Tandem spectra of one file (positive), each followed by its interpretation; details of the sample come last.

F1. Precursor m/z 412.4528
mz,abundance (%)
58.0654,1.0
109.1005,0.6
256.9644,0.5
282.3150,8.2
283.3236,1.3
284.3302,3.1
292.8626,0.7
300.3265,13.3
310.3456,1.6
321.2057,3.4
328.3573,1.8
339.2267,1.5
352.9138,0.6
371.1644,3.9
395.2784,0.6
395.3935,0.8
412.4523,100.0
Likely formula C27H58NO ([M]+, ion C27H58NO+). Likely class: Organonitrogen compounds. Retention 551 s.
Peaks: 58.0654 = C3H8N+; 109.1005 = C8H13+; 282.3150 = C19H40N+; 284.3302 = C19H42N+; 300.3265 = C19H42NO+; 310.3456 = C21H44N+; 328.3573 = C21H46NO+ (C6H12 lost); 412.4523 = precursor

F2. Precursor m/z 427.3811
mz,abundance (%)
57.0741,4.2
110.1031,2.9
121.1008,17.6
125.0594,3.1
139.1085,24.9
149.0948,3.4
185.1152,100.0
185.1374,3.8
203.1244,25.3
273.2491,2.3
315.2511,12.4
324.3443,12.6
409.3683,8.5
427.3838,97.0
Candidate ion formulas, none certain: C26H51O4+ (55% of fragment height). If right, neutral C26H50O4, [M+H]+. Under C26H51O4+: main product ions: 409.3683 C26H49O3+, 315.2511 C18H35O4+, 185.1152 C10H17O3+, 121.1008 C9H13+. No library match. Retention 554 s.

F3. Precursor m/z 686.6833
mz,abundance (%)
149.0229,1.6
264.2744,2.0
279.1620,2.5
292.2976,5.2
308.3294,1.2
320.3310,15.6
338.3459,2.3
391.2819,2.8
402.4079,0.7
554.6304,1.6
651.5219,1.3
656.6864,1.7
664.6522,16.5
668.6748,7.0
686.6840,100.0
Best ion formula, uncertain: C46H88NO2+. Retention 558 s.

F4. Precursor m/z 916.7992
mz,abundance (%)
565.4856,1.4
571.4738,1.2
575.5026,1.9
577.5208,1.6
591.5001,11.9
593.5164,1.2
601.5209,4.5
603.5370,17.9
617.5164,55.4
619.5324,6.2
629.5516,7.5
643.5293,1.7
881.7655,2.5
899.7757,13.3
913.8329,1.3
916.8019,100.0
Likely formula C57H102O7 ([M+NH4]+, ion C57H106NO7+). Likely class: Glycerolipids. This scan alone may not settle the call. Retention 579 s.
Peaks: 591.5001 = C37H67O5+; 601.5209 = C39H69O4+; 603.5370 = C39H71O4+; 617.5164 = C39H69O5+; 619.5324 = C39H71O5+; 629.5516 = C41H73O4+; 916.8019 = precursor

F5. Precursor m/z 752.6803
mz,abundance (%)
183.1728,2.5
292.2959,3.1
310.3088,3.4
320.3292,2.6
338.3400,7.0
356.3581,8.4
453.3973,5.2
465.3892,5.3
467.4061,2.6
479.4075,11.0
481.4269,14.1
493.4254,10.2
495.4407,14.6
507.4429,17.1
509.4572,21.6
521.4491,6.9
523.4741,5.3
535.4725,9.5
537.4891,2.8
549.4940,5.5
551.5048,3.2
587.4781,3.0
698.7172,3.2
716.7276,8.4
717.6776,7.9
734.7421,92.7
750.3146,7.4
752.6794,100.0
Ion formula C46H90NO6+; adduct and structure open. Likely class: Glycerolipids. Retention 583 s.
Peaks: 338.3400 = C22H44NO+; 465.3892 = C29H53O4+; 479.4075 = C30H55O4+; 481.4269 = C30H57O4+; 493.4254 = C31H57O4+; 495.4407 = C31H59O4+; 507.4429 = C32H59O4+; 509.4572 = C32H61O4+; 523.4741 = C33H63O4+; 535.4725 = C34H63O4+; 752.6794 = precursor

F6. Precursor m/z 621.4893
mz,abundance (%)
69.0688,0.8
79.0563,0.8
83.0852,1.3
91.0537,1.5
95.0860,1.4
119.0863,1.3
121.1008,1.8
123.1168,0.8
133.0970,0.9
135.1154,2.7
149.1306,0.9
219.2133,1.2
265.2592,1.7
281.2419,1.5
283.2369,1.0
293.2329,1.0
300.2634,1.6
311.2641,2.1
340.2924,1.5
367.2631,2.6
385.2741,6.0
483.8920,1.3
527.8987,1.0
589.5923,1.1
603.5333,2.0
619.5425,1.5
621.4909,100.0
Small ions: 123.1168 C9H15+, 121.1008 C9H13+, 95.0860 C7H11+, 83.0852 C6H11+, 69.0688 C5H9+. Formula: undetermined. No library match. Retention 593 s.

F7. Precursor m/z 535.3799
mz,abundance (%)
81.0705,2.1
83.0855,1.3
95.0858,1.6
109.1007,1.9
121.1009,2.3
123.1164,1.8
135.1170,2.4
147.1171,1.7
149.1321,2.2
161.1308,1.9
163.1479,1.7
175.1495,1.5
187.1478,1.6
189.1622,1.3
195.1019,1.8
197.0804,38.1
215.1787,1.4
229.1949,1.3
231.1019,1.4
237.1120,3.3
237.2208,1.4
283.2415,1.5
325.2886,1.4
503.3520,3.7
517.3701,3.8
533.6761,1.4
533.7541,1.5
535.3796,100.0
Best ion formula, uncertain: C35H51O4+. Retention 598 s.
Peaks: 81.0705 = C6H9+; 95.0858 = C7H11+; 109.1007 = C8H13+; 121.1009 = C9H13+; 123.1164 = C9H15+; 135.1170 = C10H15+; 147.1171 = C11H15+; 149.1321 = C11H17+; 161.1308 = C12H17+; 163.1479 = C12H19+; 187.1478 = C14H19+; 195.1019 = C11H15O3+; 197.0804 = C10H13O4+; 237.1120 = C13H17O4+; 503.3520 = C34H47O3+ (CH4O lost); 517.3701 = C35H49O3+ (H2O lost); 535.3796 = precursor

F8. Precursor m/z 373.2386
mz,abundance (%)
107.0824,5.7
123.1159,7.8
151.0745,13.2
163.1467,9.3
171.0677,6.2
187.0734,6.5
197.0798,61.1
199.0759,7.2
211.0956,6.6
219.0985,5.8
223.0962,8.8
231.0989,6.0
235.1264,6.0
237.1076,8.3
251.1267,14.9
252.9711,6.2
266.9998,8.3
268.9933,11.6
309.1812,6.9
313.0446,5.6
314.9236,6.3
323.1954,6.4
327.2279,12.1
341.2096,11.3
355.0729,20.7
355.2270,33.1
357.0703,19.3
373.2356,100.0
Best ion formula, uncertain: C23H33O4+. Retention 600 s.
Peaks: 123.1159 = C9H15+; 151.0745 = C9H11O2+; 163.1467 = C12H19+; 187.0734 = C12H11O2+; 197.0798 = C10H13O4+; 199.0759 = C13H11O2+; 211.0956 = C11H15O4+; 223.0962 = C12H15O4+; 231.0989 = C14H15O3+; 251.1267 = C14H19O4+; 309.1812 = C21H25O2+ (C2H8O2 lost); 327.2279 = C22H31O2+ (CH2O2 lost); 341.2096 = C22H29O3+ (CH4O lost); 355.2270 = C23H31O3+ (H2O lost); 373.2356 = precursor

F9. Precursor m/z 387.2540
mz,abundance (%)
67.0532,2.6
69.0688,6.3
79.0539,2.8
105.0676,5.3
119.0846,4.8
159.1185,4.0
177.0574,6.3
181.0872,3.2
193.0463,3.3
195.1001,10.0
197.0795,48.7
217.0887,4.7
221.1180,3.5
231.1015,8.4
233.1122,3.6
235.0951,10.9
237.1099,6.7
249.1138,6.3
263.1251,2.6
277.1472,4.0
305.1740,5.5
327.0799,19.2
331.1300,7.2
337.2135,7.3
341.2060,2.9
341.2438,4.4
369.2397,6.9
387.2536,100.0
Best ion formula, uncertain: C24H35O4+. Retention 600 s.
Peaks: 67.0532 = C5H7+; 69.0688 = C5H9+; 79.0539 = C6H7+; 119.0846 = C9H11+; 195.1001 = C11H15O3+; 197.0795 = C10H13O4+; 221.1180 = C13H17O3+; 231.1015 = C14H15O3+; 235.0951 = C13H15O4+; 237.1099 = C13H17O4+; 263.1251 = C15H19O4+; 305.1740 = C18H25O4+ (C6H10 lost); 337.2135 = C23H29O2+ (CH6O2 lost); 341.2438 = C23H33O2+ (CH2O2 lost); 369.2397 = C24H33O3+ (H2O lost); 387.2536 = precursor

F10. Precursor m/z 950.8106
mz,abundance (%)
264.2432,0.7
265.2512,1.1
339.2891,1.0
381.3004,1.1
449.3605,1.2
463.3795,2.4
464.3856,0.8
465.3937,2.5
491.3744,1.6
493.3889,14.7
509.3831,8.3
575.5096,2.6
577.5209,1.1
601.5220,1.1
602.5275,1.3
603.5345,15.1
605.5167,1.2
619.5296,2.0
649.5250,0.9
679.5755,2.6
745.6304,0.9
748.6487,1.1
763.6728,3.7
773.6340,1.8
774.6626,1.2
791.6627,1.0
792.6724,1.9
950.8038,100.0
Best ion formula, uncertain: C61H106NO6+. Retention 607 s.

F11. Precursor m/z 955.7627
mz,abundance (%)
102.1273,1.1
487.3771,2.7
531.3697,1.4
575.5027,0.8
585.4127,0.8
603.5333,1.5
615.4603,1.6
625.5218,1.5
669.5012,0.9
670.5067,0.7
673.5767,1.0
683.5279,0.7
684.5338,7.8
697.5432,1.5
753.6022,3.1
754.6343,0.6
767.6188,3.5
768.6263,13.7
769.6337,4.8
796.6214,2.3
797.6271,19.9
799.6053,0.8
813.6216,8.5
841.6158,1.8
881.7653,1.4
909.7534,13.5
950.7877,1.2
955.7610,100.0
Neutral losses: CH2O2 to 909.7534. Small ions: 102.1273 C6H16N+. Formula: undetermined. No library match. Retention 607 s.

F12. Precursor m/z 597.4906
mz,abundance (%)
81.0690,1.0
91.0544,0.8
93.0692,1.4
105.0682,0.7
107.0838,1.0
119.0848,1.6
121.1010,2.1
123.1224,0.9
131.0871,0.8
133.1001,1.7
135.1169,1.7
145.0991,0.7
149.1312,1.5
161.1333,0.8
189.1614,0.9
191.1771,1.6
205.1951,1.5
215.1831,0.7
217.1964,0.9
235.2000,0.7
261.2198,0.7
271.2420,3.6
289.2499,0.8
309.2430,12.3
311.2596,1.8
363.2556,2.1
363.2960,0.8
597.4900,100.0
Candidate ion formulas, none certain: C39H65O4+ (87% of fragment height). If right, neutral C39H64O4, [M+H]+. Under C39H65O4+: assigned ions: 311.2596 C19H35O3+, 309.2430 C19H33O3+, 289.2499 C20H33O+, 271.2420 C20H31+, 261.2198 C18H29O+, 217.1964 C16H25+, 205.1951 C15H25+, 191.1771 C14H23+, 189.1614 C14H21+, 161.1333 C12H17+, 149.1312 C11H17+, 145.0991 C11H13+, 135.1169 C10H15+, 133.1001 C10H13+, 121.1010 C9H13+, 119.0848 C9H11+, 107.0838 C8H11+, 105.0682 C8H9+, 93.0692 C7H9+, 91.0544 C7H7+, 81.0690 C6H9+. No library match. Retention 616 s.

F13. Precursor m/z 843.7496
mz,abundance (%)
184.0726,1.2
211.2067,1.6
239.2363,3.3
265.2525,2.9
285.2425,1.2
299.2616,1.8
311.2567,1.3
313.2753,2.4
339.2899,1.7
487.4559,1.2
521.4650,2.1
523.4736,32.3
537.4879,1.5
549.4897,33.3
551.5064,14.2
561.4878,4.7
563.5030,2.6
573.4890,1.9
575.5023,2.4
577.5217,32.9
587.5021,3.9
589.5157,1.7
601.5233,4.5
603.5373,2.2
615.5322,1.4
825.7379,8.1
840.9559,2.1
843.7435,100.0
Best ion formula, uncertain: C54H99O6+. Retention 619 s.
Peaks: 211.2067 = C14H27O+; 239.2363 = C16H31O+; 265.2525 = C18H33O+; 313.2753 = C19H37O3+; 339.2899 = C21H39O3+; 523.4736 = C33H63O4+; 537.4879 = C34H65O4+; 549.4897 = C35H65O4+; 551.5064 = C35H67O4+; 561.4878 = C36H65O4+; 563.5030 = C36H67O4+; 573.4890 = C37H65O4+; 575.5023 = C37H67O4+; 577.5217 = C37H69O4+; 587.5021 = C38H67O4+; 589.5157 = C38H69O4+; 603.5373 = C39H71O4+; 615.5322 = C40H71O4+; 825.7379 = C54H97O5+ (H2O lost); 843.7435 = precursor

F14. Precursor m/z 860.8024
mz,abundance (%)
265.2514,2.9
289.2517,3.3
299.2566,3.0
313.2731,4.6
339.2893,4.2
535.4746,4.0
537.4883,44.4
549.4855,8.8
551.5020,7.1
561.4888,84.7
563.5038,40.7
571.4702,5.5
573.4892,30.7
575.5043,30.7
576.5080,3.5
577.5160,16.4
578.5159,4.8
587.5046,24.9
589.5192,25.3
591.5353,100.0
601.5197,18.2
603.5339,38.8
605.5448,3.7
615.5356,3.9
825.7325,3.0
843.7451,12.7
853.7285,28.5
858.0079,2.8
Best ion formula, uncertain: C55H106NO5+. Retention 621 s.
Peaks: 313.2731 = C19H37O3+; 339.2893 = C21H39O3+; 537.4883 = C34H65O4+; 549.4855 = C35H65O4+; 551.5020 = C35H67O4+; 561.4888 = C36H65O4+; 563.5038 = C36H67O4+; 575.5043 = C37H67O4+; 577.5160 = C37H69O4+; 578.5159 = C36H68NO4+; 589.5192 = C38H69O4+; 591.5353 = C38H71O4+; 603.5339 = C39H71O4+

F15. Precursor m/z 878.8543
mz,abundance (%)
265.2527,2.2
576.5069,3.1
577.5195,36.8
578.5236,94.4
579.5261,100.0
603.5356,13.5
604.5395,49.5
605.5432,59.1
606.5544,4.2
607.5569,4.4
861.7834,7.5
Best ion formula, uncertain: C56H112NO5+. Retention 636 s.

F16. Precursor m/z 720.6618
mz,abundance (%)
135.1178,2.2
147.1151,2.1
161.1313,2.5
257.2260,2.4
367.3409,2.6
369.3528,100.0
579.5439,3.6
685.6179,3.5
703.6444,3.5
Tentatively the lipid CE 22:3 (C49H82O2, [M+NH4]+). Retention 664 s.
Peaks: 369.3528 = C27H45+

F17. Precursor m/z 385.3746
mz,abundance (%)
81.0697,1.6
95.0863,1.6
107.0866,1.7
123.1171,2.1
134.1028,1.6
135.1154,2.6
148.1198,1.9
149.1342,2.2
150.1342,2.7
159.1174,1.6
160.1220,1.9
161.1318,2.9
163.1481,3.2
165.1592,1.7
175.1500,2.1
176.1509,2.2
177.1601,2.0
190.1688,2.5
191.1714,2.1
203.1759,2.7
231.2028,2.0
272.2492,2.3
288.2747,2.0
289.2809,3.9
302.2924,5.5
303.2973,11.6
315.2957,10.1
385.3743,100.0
Best ion formula, uncertain: C28H47+. What was isolated is the M+2 isotope of that ion. Retention 666 s.

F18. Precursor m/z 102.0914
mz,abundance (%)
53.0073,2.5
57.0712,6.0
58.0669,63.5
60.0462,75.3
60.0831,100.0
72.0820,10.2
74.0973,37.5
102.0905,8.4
Best ion formula, uncertain: C5H12NO+. Retention 679 s.

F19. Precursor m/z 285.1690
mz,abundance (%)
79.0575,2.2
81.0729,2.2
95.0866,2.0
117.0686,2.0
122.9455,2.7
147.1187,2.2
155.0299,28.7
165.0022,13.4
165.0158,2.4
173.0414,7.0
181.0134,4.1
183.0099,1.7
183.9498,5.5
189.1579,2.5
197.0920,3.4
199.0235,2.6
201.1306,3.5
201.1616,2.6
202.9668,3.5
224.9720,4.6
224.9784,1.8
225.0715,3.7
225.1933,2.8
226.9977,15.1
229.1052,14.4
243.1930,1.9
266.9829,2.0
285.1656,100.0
Neutral losses: C4H8 to 229.1052. Small ions: 95.0866 C7H11+. Formula: undetermined. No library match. Retention 682 s.

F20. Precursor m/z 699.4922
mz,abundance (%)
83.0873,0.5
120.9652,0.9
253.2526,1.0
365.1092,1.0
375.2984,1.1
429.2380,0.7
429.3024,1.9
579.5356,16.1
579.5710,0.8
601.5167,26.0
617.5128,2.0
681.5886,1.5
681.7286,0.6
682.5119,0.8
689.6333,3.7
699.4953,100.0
Tentatively the lipid PA 34:0 (C37H73O8P, [M+Na]+). Retention 690 s.
Peaks: 579.5356 = C35H72NaO4+; 601.5167 = C37H70NaO4+ (H3PO4 lost); 617.5128 = C37H70NaO5+ (H3O3P lost); 699.4953 = precursor

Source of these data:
Method: QTOF positive mode
Run type: pooled QC
Project: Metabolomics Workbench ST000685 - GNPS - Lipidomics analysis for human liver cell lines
